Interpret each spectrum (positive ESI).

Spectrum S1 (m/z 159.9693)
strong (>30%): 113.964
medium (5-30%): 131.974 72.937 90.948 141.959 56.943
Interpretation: Likely inorganic or metal-containing ion. Retention 542 s.

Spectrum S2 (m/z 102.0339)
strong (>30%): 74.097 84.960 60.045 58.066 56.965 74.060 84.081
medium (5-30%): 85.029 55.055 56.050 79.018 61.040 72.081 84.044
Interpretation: No annotation. Retention 594 s.

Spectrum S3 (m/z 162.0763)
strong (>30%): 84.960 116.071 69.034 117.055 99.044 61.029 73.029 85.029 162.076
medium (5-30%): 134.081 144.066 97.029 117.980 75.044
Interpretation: Ion formula C6H12NO4+; adduct and structure open. Retention 556 s.
Fragment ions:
- 162.076 = precursor
- 144.066 = C6H10NO3+
- 134.081 = C5H12NO3+
- 117.055 = C5H9O3+
- 116.071 = C5H10NO2+
- 99.044 = C5H7O2+
- 97.029 = C5H5O2+
- 85.029 = C4H5O2+
- 75.044 = C3H7O2+
- 73.029 = C3H5O2+
- 69.034 = C4H5O+
- 61.029 = C2H5O2+

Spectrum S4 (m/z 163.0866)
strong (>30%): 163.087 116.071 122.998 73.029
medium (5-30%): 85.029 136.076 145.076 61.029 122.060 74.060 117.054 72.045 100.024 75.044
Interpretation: Tentative composition C9H11N2O+. Retention 503 s.

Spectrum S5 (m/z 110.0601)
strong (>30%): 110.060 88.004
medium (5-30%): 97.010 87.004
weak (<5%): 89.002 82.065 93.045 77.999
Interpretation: Tentative composition C6H8NO+. The call may need more than this one scan. Retention 492 s.

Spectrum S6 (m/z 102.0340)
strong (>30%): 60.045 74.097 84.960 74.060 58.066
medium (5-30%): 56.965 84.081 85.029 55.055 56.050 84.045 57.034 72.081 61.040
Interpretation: Unknown. Retention 558 s.

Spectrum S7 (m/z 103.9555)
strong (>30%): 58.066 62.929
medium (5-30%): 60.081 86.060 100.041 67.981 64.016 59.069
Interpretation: Unknown. Retention 495 s.

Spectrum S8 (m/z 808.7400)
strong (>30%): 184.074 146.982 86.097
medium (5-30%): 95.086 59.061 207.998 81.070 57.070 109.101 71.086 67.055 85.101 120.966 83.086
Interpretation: By mass alone: 109.101 C8H13+, 95.086 C7H11+, 86.097 C5H12N+, 85.101 C6H13+, 83.086 C6H11+, 81.070 C6H9+, 71.086 C5H11+, 67.055 C5H7+, 59.061 C2H7N2+, 57.070 C4H9+. Retention 487 s.

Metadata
Instrument: Q Exactive
Sample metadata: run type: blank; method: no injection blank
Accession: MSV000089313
